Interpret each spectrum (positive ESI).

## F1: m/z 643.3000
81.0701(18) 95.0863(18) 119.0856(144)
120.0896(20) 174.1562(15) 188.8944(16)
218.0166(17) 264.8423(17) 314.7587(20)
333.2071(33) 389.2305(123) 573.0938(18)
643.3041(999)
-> By mass alone: 119.0856 C9H11+, 95.0863 C7H11+, 81.0701 C6H9+. Formula candidates: C35H44N2NaO8+ 0.10. Eluted at 507 s.

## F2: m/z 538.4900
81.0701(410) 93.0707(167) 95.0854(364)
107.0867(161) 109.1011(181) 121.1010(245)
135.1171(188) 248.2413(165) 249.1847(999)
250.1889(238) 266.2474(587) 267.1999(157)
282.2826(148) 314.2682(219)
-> By mass alone: 109.1011 C8H13+, 95.0854 C7H11+, 93.0707 C7H9+, 81.0701 C6H9+. Eluted at 508 s.

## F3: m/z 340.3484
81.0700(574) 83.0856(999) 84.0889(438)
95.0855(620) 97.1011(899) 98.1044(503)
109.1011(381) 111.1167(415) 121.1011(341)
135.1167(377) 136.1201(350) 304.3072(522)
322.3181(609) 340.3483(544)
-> By mass alone: 111.1167 C8H15+, 109.1011 C8H13+, 97.1011 C7H13+, 95.0855 C7H11+, 83.0856 C6H11+, 81.0700 C6H9+. Eluted at 510 s.

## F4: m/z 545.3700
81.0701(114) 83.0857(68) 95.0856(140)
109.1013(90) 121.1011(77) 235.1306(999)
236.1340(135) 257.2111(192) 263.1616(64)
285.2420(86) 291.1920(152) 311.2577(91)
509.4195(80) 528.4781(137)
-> By mass alone: 109.1013 C8H13+, 95.0856 C7H11+, 83.0857 C6H11+, 81.0701 C6H9+. Eluted at 514 s.

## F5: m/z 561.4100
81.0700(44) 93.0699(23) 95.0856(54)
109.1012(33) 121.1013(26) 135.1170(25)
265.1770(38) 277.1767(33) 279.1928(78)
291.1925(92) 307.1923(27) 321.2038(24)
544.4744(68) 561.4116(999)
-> By mass alone: 109.1012 C8H13+, 95.0856 C7H11+, 93.0699 C7H9+, 81.0700 C6H9+. Eluted at 515 s.

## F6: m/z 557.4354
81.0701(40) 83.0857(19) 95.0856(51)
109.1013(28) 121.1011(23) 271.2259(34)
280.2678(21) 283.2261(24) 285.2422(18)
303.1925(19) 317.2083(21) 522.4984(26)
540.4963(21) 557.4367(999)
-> Tentative composition C30H62NaO7+. Another ion of the same compound would help confirm this. Confidence 0.67. Eluted at 516 s.
Annotated peaks: 557.4367: C30H62NaO7+ (precursor); 285.2422: C17H33O3+; 271.2259: C16H31O3+; 109.1013: C8H13+; 95.0856: C7H11+; 83.0857: C6H11+; 81.0701: C6H9+

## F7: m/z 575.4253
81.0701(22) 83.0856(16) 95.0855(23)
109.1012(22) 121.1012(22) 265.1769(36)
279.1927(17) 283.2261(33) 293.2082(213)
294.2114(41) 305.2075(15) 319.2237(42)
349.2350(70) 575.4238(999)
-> By mass alone: 109.1012 C8H13+, 95.0855 C7H11+, 83.0856 C6H11+, 81.0701 C6H9+. Eluted at 516 s.

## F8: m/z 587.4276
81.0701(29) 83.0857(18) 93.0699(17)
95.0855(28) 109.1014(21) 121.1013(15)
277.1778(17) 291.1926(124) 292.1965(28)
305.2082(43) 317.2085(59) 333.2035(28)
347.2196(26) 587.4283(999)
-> By mass alone: 109.1014 C8H13+, 95.0855 C7H11+, 93.0699 C7H9+, 83.0857 C6H11+, 81.0701 C6H9+. Formula candidates: C31H59N2O8+ 0.22. Eluted at 517 s.

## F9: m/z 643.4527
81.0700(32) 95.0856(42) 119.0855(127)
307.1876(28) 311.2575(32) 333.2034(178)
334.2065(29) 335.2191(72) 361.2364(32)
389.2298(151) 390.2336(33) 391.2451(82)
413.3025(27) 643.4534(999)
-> By mass alone: 119.0855 C9H11+, 95.0856 C7H11+, 81.0700 C6H9+. Eluted at 518 s.

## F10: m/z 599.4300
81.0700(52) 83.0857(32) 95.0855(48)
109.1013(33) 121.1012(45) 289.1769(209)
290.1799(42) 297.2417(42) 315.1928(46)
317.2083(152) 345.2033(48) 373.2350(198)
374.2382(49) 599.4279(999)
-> By mass alone: 109.1013 C8H13+, 95.0855 C7H11+, 83.0857 C6H11+, 81.0700 C6H9+. Eluted at 518 s.

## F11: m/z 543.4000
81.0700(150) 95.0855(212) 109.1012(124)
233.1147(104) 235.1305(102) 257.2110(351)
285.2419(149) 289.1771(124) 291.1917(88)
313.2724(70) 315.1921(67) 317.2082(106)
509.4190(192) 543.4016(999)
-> By mass alone: 109.1012 C8H13+, 95.0855 C7H11+, 81.0700 C6H9+. Eluted at 519 s.

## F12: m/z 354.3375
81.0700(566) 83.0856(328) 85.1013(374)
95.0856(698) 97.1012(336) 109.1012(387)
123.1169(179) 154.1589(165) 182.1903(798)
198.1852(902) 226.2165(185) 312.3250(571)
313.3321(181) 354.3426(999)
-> Formula candidates: C22H44NO2+ 0.63. The first would be C22H43NO2 as [M+H]+. Under C22H44NO2+: assigned ions: 312.3250 C20H42NO+, 226.2165 C14H28NO+, 198.1852 C12H24NO+, 182.1903 C12H24N+, 154.1589 C10H20N+, 109.1012 C8H13+, 97.1012 C7H13+, 95.0856 C7H11+, 85.1013 C6H13+, 83.0856 C6H11+, 81.0700 C6H9+. Eluted at 520 s.

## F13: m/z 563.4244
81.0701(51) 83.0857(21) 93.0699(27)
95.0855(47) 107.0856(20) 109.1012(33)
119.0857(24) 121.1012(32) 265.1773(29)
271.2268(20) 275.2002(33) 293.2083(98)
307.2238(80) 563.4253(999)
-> By mass alone: 119.0857 C9H11+, 109.1012 C8H13+, 107.0856 C8H11+, 95.0855 C7H11+, 93.0699 C7H9+, 83.0857 C6H11+, 81.0701 C6H9+. Eluted at 520 s.

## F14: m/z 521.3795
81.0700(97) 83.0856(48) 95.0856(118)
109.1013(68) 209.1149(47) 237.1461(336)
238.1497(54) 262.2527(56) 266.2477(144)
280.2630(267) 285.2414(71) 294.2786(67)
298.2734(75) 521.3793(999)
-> By mass alone: 109.1013 C8H13+, 95.0856 C7H11+, 83.0856 C6H11+, 81.0700 C6H9+. Eluted at 521 s.

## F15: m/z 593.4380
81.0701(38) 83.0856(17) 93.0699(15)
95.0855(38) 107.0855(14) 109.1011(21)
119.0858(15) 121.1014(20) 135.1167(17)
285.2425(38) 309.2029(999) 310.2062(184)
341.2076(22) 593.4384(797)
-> Tentative composition C33H62NaO7+. Another ion of the same compound would help confirm this. Confidence 0.72. Eluted at 526 s.
Annotated peaks: 593.4384: C33H62NaO7+ (precursor); 309.2029: C16H30NaO4+

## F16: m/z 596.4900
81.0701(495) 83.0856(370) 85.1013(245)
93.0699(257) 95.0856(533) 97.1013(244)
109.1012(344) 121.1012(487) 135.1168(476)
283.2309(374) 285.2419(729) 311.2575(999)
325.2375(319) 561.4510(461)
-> Tentative composition C35H66NO6+. Another ion of the same compound would help confirm this. Confidence 0.86. Eluted at 526 s.
Annotated peaks: 561.4510: C35H61O5+ loss of H2O + NH3; 325.2375: C19H33O4+; 311.2575: C19H35O3+; 285.2419: C17H33O3+; 283.2309: C20H29N+•; 109.1012: C8H13+; 97.1013: C7H13+; 95.0856: C7H11+; 93.0699: C7H9+; 85.1013: C6H13+; 83.0856: C6H11+; 81.0701: C6H9+

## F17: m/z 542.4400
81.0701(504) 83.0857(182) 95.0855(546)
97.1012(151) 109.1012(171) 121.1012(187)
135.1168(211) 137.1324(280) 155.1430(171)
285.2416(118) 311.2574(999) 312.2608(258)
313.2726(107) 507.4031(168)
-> Losses from the precursor: H2O + NH3 to 507.4031. Formula candidates: C31H60NO6+ 0.61. Under C31H60NO6+: fragment formulas: 507.4031 C31H55O5+, 313.2726 C19H37O3+, 311.2574 C19H35O3+, 285.2416 C17H33O3+, 155.1430 C10H19O+, 137.1324 C10H17+, 109.1012 C8H13+, 97.1012 C7H13+, 95.0855 C7H11+, 83.0857 C6H11+, 81.0701 C6H9+. Eluted at 527 s.

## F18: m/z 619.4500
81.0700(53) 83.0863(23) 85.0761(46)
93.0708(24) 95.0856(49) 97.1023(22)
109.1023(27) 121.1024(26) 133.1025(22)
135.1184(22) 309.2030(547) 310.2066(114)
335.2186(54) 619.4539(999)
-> By mass alone: 95.0856 C7H11+, 85.0761 C4H9N2+, 81.0700 C6H9+. Eluted at 527 s.

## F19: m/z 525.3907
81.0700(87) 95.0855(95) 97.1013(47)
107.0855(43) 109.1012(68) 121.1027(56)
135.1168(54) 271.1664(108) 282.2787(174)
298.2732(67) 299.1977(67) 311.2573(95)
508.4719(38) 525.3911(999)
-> By mass alone: 109.1012 C8H13+, 107.0855 C8H11+, 97.1013 C7H13+, 95.0855 C7H11+, 81.0700 C6H9+. Formula candidates: C29H53N2O6+ 0.27. Eluted at 529 s.

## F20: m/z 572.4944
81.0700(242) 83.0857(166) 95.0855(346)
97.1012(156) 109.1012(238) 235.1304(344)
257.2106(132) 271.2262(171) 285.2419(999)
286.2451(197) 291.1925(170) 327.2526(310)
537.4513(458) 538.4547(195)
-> By mass alone: 109.1012 C8H13+, 97.1012 C7H13+, 95.0855 C7H11+, 83.0857 C6H11+, 81.0700 C6H9+. Eluted at 532 s.

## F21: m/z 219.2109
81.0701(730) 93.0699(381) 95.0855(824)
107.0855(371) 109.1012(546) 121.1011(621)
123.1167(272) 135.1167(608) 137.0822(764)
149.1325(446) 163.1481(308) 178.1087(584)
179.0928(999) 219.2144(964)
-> Losses from the precursor: C4H8 to 163.1481. By mass alone: 163.1481 C12H19+, 109.1012 C8H13+, 107.0855 C8H11+, 95.0855 C7H11+, 93.0699 C7H9+, 81.0701 C6H9+. Eluted at 536 s.

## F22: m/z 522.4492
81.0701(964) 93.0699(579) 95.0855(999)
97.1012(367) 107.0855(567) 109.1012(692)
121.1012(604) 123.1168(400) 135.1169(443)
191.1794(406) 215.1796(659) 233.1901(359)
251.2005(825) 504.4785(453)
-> By mass alone: 109.1012 C8H13+, 107.0855 C8H11+, 97.1012 C7H13+, 95.0855 C7H11+, 93.0699 C7H9+, 81.0701 C6H9+. Formula candidates: C32H60NO4+ 0.27. Eluted at 538 s.

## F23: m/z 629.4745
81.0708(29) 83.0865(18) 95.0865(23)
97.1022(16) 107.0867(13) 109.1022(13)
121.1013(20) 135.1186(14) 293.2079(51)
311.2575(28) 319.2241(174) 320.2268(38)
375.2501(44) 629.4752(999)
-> Tentative composition C37H66NaO6+. Eluted at 538 s.
Annotated peaks: 629.4752: C37H66NaO6+ (precursor); 375.2501: C21H36NaO4+; 319.2241: C18H32NaO3+; 293.2079: C16H30NaO3+; 95.0865: C7H11+; 83.0865: C6H11+; 81.0708: C6H9+

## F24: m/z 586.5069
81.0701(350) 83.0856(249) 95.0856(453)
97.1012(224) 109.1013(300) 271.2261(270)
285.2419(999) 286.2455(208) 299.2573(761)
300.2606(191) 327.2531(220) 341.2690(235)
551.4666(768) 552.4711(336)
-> Tentative composition C34H68NO6+. Another ion of the same compound would help confirm this. Confidence 0.67. Eluted at 540 s.
Annotated peaks: 551.4666: C34H63O5+ loss of H2O + NH3; 341.2690: C20H37O4+; 327.2531: C19H35O4+; 299.2573: C18H35O3+; 285.2419: C17H33O3+; 271.2261: C16H31O3+; 109.1013: C8H13+; 97.1012: C7H13+; 95.0856: C7H11+; 83.0856: C6H11+; 81.0701: C6H9+

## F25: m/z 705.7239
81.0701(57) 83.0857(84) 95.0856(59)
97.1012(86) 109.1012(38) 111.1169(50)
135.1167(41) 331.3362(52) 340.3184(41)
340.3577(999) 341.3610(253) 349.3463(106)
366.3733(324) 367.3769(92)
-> Tentative composition C46H93N2O2+. Confidence 0.82. Eluted at 542 s.
Annotated peaks: 366.3733: C24H48NO+; 349.3463: C24H45O+; 340.3577: C22H46NO+; 331.3362: C24H43+; 111.1169: C8H15+; 97.1012: C7H13+; 95.0856: C7H11+; 83.0857: C6H11+; 81.0701: C6H9+
Possible structures (probability): CCCCCCCCCCCCCCCCCCCCCC(=O)NC(C)[N+](C)(C)C(=O)CCCCCCCCCCCCCCCCCCC as [M]+ (in silico), p=0.12; N-[1-(docosanoylamino)ethyl]docosanamide, CCCCCCCCCCCCCCCCCCCCCC(=O)NC(C)NC(=O)CCCCCCCCCCCCCCCCCCCCC as [M+H]+, p=0.10; something else, p=0.78

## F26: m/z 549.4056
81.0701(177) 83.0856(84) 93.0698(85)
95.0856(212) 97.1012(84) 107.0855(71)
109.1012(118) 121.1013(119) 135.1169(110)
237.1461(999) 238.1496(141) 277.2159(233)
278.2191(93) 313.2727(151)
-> By mass alone: 109.1012 C8H13+, 107.0855 C8H11+, 97.1012 C7H13+, 95.0856 C7H11+, 93.0698 C7H9+, 83.0856 C6H11+, 81.0701 C6H9+. Eluted at 546 s.

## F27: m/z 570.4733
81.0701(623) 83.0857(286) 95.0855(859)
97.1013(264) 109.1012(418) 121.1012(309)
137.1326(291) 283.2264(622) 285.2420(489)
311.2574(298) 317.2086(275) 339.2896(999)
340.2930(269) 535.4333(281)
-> Tentative composition C33H64NO6+. Eluted at 546 s.
Annotated peaks: 535.4333: C33H59O5+ loss of H2O + NH3; 339.2896: C21H39O3+; 311.2574: C19H35O3+; 285.2420: C17H33O3+; 283.2264: C17H31O3+; 137.1326: C10H17+; 109.1012: C8H13+; 97.1013: C7H13+; 95.0855: C7H11+; 83.0857: C6H11+; 81.0701: C6H9+

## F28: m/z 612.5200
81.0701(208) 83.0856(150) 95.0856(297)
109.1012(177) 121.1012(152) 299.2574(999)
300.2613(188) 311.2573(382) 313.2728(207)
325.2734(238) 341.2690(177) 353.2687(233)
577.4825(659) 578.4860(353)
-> Tentative composition C36H70NO6+. Eluted at 548 s.
Annotated peaks: 577.4825: C36H65O5+ loss of H2O + NH3; 353.2687: C21H37O4+; 341.2690: C20H37O4+; 325.2734: C20H37O3+; 313.2728: C19H37O3+; 311.2573: C19H35O3+; 299.2574: C18H35O3+; 109.1012: C8H13+; 95.0856: C7H11+; 83.0856: C6H11+; 81.0701: C6H9+

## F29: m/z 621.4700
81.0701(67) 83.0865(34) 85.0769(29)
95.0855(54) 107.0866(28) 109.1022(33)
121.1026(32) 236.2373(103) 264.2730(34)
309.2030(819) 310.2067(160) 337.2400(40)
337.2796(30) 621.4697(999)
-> Tentative composition C35H66NaO7+. Another ion of the same compound would help confirm this. Confidence 0.89. Eluted at 549 s.
Annotated peaks: 621.4697: C35H66NaO7+ (precursor); 309.2030: C16H30NaO4+; 95.0855: C7H11+; 83.0865: C6H11+; 81.0701: C6H9+

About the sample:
Listed for the study as a whole: Homo sapiens, Propionibacterium acnes
Acquired on: Q Exactive
Preparation in this study: Hair follicle extracts analysed by LC-MS/MS on a Q Exactive (untargeted); targeted detection on a triple quadrupole.
Sample metadata: material: hair follicle extract
Project: hair follicles propimycin detection
MassIVE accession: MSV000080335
